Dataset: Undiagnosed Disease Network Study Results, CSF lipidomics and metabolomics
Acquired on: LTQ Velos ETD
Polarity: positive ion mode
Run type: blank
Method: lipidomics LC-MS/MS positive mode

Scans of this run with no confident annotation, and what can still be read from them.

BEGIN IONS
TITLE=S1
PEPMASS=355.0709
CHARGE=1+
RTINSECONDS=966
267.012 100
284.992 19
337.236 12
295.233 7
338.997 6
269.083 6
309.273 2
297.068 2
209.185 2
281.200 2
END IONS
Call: Likely siloxane background ion. A better scan would help confirm this. (p = 0.93)

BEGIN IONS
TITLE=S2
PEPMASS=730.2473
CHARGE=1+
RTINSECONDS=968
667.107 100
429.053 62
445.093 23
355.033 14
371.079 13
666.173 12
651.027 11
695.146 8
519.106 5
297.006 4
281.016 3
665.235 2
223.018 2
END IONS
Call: Likely siloxane background ion. A better scan would help confirm this. (p = 0.93)

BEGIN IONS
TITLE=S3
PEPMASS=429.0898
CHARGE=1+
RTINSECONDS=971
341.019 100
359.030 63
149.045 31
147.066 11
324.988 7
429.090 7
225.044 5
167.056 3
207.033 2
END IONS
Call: Likely siloxane background ion. (p = 0.95)

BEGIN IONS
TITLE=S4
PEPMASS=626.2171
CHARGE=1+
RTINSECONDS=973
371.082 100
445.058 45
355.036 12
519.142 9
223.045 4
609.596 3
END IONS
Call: Likely siloxane background ion. A better scan would help confirm this. (p = 0.93)

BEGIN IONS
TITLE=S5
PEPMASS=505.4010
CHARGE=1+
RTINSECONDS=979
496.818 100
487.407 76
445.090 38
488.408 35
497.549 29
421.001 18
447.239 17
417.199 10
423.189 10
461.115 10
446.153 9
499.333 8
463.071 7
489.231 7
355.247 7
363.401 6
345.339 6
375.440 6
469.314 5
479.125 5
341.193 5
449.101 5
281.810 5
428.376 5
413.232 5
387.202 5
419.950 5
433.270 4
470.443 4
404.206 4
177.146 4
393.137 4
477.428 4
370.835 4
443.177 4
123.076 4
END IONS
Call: Tentative composition C30H53N2O4+. A better scan would help confirm this. Much of the strong signal is not assigned to this ion.

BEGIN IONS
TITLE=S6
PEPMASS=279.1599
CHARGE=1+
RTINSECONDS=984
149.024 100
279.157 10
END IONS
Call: Likely Dibutyl phthalate, CCCCOC(=O)c1ccccc1C(=O)OCCCC or a close isomer (C16H22O4, [M+H]+). Likely class: Benzene and substituted derivatives. (p = 0.77).
Assigned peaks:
  279.157 precursor
  149.024 C8H5O3+
Candidates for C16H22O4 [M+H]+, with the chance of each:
  Dibutyl phthalate, CCCCOC(=O)c1ccccc1C(=O)OCCCC, p=0.77
  Diisobutyl phthalate, CC(C)COC(=O)c1ccccc1C(=O)OCC(C)C, p=0.07
  other, p=0.16

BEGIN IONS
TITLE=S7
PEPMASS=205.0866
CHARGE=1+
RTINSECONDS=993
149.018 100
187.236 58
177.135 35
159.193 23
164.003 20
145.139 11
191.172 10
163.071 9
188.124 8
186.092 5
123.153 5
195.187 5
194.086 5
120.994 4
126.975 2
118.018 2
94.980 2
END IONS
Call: Ion formula C12H13O3+; adduct and structure open. A better scan would help confirm this. Much of the strong signal is not assigned to this ion.

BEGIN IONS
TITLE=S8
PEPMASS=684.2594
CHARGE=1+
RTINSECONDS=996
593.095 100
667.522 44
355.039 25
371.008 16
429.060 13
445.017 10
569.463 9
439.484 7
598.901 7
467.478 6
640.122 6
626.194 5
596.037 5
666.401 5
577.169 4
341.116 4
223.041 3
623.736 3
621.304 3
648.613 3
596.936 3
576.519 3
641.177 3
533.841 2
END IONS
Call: Likely siloxane background ion. A better scan would help confirm this. (p = 0.93)
